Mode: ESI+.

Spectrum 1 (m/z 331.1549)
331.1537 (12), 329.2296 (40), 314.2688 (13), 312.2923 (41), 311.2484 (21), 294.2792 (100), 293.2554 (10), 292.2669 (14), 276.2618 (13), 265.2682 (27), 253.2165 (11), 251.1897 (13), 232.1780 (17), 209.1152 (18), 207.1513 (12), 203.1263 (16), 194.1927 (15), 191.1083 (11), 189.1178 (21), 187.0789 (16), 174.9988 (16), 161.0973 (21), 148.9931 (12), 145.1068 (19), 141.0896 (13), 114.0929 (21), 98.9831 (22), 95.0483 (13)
Tentative composition C14H28NaO5S+. This scan alone may not settle the call. Some main peaks are unassigned, so the spectrum may be mixed. Retention time: 5.2 min.

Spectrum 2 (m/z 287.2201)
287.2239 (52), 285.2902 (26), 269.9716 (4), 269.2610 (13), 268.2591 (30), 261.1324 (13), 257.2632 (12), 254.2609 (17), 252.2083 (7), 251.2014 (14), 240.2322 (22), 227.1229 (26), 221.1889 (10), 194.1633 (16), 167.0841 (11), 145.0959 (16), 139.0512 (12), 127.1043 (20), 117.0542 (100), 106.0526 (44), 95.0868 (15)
Tentative composition C16H31O4+. This scan alone may not settle the call. Some main peaks are unassigned, so the spectrum may be mixed. Retention time: 5.2 min.

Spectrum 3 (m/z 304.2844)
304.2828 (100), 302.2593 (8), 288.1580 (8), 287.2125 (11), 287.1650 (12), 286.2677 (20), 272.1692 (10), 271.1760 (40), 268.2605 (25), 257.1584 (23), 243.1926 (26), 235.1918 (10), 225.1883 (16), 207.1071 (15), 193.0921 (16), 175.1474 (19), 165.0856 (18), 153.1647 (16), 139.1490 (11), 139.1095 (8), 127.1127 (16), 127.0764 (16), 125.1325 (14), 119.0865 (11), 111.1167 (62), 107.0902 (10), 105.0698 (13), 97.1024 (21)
Tentative composition C17H38NO3+. Retention time: 5.2 min.

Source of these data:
Organism: Homo sapiens
MS platform: maXis
Preparation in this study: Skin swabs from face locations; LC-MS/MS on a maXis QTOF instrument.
Treatment: Colgate facial cleanser
Time: day 14, 84 hours after use
Material: facial skin swab
Title: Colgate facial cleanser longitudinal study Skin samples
